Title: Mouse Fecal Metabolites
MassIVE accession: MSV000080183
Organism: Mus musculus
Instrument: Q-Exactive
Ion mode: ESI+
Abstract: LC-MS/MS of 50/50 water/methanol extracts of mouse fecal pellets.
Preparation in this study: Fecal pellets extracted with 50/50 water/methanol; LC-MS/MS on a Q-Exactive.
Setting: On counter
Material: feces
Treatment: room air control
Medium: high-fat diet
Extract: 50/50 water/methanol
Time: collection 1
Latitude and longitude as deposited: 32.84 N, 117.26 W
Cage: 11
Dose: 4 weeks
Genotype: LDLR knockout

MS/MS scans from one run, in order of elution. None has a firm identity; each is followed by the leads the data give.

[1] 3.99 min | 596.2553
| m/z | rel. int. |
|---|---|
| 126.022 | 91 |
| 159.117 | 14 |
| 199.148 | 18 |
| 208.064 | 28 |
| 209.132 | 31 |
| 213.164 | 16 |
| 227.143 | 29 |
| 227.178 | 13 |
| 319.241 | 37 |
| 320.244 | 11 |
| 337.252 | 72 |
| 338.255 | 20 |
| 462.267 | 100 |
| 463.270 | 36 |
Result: Tentatively 3-Sulfocholyltaurine, CC(CCC(=O)NCCS(=O)(=O)O)C1CCC2C3C(O)CC4CC(OS(=O)(=O)O)CCC4(C)C3CC(O)C12C or a related isomer (C26H45NO10S2, [M+H]+). Class: Steroids and steroid derivatives.
Structure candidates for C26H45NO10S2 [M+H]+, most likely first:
- 3-Sulfocholyltaurine, CC(CCC(=O)NCCS(=O)(=O)O)C1CCC2C3C(O)CC4CC(OS(=O)(=O)O)CCC4(C)C3CC(O)C12C (0.40)
- CC(CCC(=O)NCCS(=O)(=O)O)C1CCC2C3C(OS(=O)(=O)O)CC4CC(O)CCC4(C)C3CC(O)C12C (0.13)
- CC(CCC(=O)NCCS(=O)(=O)O)C1CCC2C3C(OS(=O)(=O)O)C(O)C4CC(O)CCC4(C)C3CCC12C (0.06)
- other (0.41)
Assigned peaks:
- 126.022 = C2H8NO3S+
- 159.117 = C12H15+
- 199.148 = C15H19+
- 208.064 = C7H14NO4S+
- 209.132 = C16H17+
- 213.164 = C16H21+
- 227.143 = C16H19O+
- 227.178 = C17H23+
- 319.241 = C24H31+
- 337.252 = C24H33O+

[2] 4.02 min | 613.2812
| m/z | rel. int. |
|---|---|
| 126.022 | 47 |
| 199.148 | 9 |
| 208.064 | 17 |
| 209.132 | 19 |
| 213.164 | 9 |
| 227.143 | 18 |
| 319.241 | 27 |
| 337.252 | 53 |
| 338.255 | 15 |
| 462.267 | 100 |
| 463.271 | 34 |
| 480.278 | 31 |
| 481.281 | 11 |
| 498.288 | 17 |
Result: Tentatively 3-Sulfocholyltaurine, CC(CCC(=O)NCCS(=O)(=O)O)C1CCC2C3C(O)CC4CC(OS(=O)(=O)O)CCC4(C)C3CC(O)C12C or a related isomer (C26H45NO10S2, [M+NH4]+). Class: Steroids and steroid derivatives.
Structure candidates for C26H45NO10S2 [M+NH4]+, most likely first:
- 3-Sulfocholyltaurine, CC(CCC(=O)NCCS(=O)(=O)O)C1CCC2C3C(O)CC4CC(OS(=O)(=O)O)CCC4(C)C3CC(O)C12C (0.28)
- CC(CCC(=O)NCCS(=O)(=O)O)C1CCC2C3C(OS(=O)(=O)O)CC4CC(O)CCC4(C)C3CC(O)C12C (0.14)
- CC(CCC(=O)NCCS(=O)(=O)O)C1CCC2C3C(O)CC4CC(O)CCC4(C)C3CC(OS(=O)(=O)O)C12C (in silico) (0.03)
- other (0.55)
Assigned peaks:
- 126.022 = C2H8NO3S+
- 199.148 = C15H19+
- 208.064 = C7H14NO4S+
- 213.164 = C16H21+
- 227.143 = C16H19O+
- 498.288 = C23H48NO6S2+

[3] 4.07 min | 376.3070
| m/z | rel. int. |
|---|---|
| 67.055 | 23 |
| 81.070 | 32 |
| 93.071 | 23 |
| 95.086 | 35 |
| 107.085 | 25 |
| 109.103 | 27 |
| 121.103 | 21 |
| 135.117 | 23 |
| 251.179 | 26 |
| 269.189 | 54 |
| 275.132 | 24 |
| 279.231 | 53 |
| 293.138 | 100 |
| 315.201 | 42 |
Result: By mass alone: 121.103 C9H13+, 109.103 C8H13+, 93.071 C7H9+, 67.055 C5H7+.
